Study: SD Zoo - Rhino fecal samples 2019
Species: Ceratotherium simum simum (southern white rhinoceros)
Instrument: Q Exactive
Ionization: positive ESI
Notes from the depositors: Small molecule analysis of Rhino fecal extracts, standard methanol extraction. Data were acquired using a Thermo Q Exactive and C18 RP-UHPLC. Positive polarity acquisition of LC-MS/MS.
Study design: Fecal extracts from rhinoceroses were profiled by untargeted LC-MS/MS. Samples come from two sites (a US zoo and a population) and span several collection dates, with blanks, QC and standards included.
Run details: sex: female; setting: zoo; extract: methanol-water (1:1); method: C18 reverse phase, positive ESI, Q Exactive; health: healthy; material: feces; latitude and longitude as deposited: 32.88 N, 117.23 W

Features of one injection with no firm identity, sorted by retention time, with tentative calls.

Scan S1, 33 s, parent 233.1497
strong (above 10% of base peak):
74.0604 [C3H8NO+ (loss of C7H13NO3)] 86.0967 [C5H12N+ (loss of C5H9NO4)] 132.1022 [C6H14NO2+ (loss of C4H7NO2)] 187.1445 [C9H19N2O2+ (loss of CH2O2)] 233.1499 [precursor]
weak (below 10%):
50.0065 56.0501 [C3H6N+ (loss of C7H15NO4)] 78.9788 84.0446 101.0713 [C4H9N2O+ (loss of C6H12O3)] 142.1226 157.9678 169.1348 187.0875 215.1391
Result: Likely formula C10H20N2O4 ([M+H]+, ion C10H21N2O4+). Class: Carboxylic acids and derivatives. (p = 0.99).
Structure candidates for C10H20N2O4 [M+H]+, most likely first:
- Threonylleucine, CC(C)CC(NC(=O)C(N)C(C)O)C(=O)O (30%)
- Thr-Ile, CCC(C)C(NC(=O)C(N)C(C)O)C(=O)O (10%)
- something else (60%)

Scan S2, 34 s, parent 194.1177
strong (above 10% of base peak):
58.0657 [C3H8N+ (loss of C8H8O2)] 135.0442 [C8H7O2+ (loss of C3H9N)] 170.9140 188.9248 194.1177 [precursor]
weak (below 10%):
84.9598 89.0602 94.8589 107.0491 [C7H7O+ (loss of C4H9NO)] 136.0477 148.0763 149.0601 176.0710 177.1025
Result: Tentatively (4-carboxyphenyl)methyl-trimethylazanium, C[N+](C)(C)Cc1ccc(C(=O)O)cc1 (C11H16NO2, [M]+). Class: Benzene and substituted derivatives. (p = 0.67).
Structure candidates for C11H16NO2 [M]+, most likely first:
- (4-carboxyphenyl)methyl-trimethylazanium, C[N+](C)(C)Cc1ccc(C(=O)O)cc1 (67%)
- (3-carboxyphenyl)methyl-trimethylazanium, C[N+](C)(C)Cc1cccc(C(=O)O)c1 (3%)
- something else (30%)

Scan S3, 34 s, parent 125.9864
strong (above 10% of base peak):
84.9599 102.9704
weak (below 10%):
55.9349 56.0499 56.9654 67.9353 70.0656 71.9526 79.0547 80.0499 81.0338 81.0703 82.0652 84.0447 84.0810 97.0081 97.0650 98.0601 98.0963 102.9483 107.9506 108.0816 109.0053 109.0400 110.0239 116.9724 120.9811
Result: Reads as calcium adduct ion (CaC3H4NO2+). (p = 0.65)

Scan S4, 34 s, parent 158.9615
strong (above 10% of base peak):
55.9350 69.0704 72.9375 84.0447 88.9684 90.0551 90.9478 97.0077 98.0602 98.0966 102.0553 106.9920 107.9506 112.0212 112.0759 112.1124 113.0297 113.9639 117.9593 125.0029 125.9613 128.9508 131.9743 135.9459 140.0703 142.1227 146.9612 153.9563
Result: Reads as iron adduct ion (FeC3H5NO3+). (p = 0.97)

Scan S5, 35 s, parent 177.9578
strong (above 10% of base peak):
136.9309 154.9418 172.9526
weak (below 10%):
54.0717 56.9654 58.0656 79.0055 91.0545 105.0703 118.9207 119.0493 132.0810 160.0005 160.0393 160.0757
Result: Likely inorganic or metal-containing ion. (p = 0.80)

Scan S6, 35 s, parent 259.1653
strong (above 10% of base peak):
86.0966 [C5H12N+ (loss of C7H11NO4)] 100.0759 [C5H10NO+ (loss of C7H13NO3)] 101.0598 [C5H9O2+ (loss of C7H14N2O2)] 259.1657 [precursor]
weak (below 10%):
56.8998 84.0445 [C4H6NO+ (loss of C8H17NO3)] 84.0811 [C5H10N+ (loss of C7H13NO4)] 122.0714 128.1065 [C7H14NO+ (loss of C5H9NO3)] 129.1030 [C6H13N2O+ (loss of C6H10O3)] 150.9048 197.1285 [C10H17N2O2+ (loss of C2H6O2)] 242.1505 256.9394
Result: Likely formula C12H22N2O4 ([M+H]+, ion C12H23N2O4+). (p = 0.89)

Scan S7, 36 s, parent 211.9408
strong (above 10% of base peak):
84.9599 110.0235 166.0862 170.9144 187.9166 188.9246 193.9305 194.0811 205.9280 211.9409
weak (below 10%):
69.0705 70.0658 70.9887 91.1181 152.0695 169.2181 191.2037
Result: Likely inorganic or metal-containing ion. (p = 0.80)

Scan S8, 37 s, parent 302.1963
strong (above 10% of base peak):
102.0915 [C5H12NO+] 123.1170 [C9H15+ (loss of C6H13NO5)] 302.1968 [precursor]
weak (below 10%):
51.9706 62.0605 [C2H8NO+] 81.0701 [C6H9+] 84.0812 128.1071 [C7H14NO+ (loss of C8H14O4)] 141.9103 188.0675
Result: Tentatively CC1(C)CC(OC(=O)CCC(=O)O)CC(C)(C)N1CCO (C15H27NO5, [M+H]+). (p = 0.65).
Structure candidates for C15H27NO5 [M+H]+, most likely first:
- CC1(C)CC(OC(=O)CCC(=O)O)CC(C)(C)N1CCO (65%)
- CC1(C)CC(O)CC(C)(C)N1CCOC(=O)CCC(=O)O (5%)
- CCON1C(C)(C)CC(OC(=O)CCC(=O)O)CC1(C)C (4%)
- CC(O)N1C(C)(C)CC(OC(=O)CCC(=O)O)CC1(C)C (3%)
- something else (23%)

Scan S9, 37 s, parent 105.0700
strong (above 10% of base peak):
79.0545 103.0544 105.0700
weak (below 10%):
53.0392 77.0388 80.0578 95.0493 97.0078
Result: Composition C8H9+; not identified further. May be an in-source fragment.

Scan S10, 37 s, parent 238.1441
strong (above 10% of base peak):
120.0809 [C8H10N+ (loss of C5H10O3)] 121.0649 [C8H9O+ (loss of C5H11NO2)] 238.1434 [precursor]
weak (below 10%):
65.0947 86.0968 [C5H12N+ (loss of C8H8O3)] 118.0858 [C5H12NO2+ (loss of C8H8O)] 153.8947 233.9208
Result: Likely formula C13H19NO3 ([M+H]+, ion C13H20NO3+). (p = 0.82).
Structure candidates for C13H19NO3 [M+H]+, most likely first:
- tert-butyl N-[[4-(hydroxymethyl)phenyl]methyl]carbamate, CC(C)(C)OC(=O)NCc1ccc(CO)cc1 (11%)
- 3-[(4-methoxyphenyl)methylamino]pentanoic acid, CCC(CC(=O)O)NCc1ccc(OC)cc1 (5%)
- tert-butyl N-[(1S)-2-hydroxy-1-phenylethyl]carbamate, CC(C)(C)OC(=O)NC(CO)c1ccccc1 (4%)
- something else (80%)

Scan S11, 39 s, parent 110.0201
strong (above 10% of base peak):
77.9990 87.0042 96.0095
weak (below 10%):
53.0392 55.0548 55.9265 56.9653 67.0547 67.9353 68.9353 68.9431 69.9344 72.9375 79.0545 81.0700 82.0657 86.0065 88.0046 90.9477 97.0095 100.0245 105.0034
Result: Reads as magnesium adduct ion (MgC2H4N3O+). This scan alone may not settle the call. (p = 0.89)

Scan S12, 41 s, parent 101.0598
strong (above 10% of base peak):
55.0548 [C4H7+ (loss of CH2O2)] 59.0497 [C3H7O+ (loss of C2H2O)] 83.0494 [C5H7O+ (loss of H2O)] 101.0599 [precursor]
weak (below 10%):
53.0392 56.0499 56.0582 56.9653 57.0704 59.9308 72.0812 72.9375 78.9974 79.0180 84.0813 89.0019 90.9480 97.0077 98.9843
Result: Tentatively 5-valerolactone, O=C1CCCCO1 (C5H8O2, [M+H]+). Class: Lactones. (p = 0.64).
Structure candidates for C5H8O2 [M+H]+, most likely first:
- 5-valerolactone, O=C1CCCCO1 (64%)
- Gamma-Valerolactone, CC1CCC(=O)O1 (5%)
- something else (31%)

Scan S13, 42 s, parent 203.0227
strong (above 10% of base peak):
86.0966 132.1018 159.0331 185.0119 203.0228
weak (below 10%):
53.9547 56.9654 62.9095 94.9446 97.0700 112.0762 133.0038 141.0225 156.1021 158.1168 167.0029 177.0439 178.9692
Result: Reads as calcium adduct ion (CaC6H11O5+). (p = 0.80)

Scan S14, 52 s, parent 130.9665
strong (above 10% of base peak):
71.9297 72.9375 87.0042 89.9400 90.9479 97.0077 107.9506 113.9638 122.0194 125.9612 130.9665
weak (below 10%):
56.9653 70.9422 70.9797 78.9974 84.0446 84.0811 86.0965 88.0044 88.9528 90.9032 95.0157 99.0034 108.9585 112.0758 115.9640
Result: Likely inorganic or metal-containing ion. (p = 0.80)

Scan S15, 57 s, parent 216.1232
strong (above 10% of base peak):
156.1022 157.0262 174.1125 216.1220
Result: Ion formula probably C10H18NO4+.
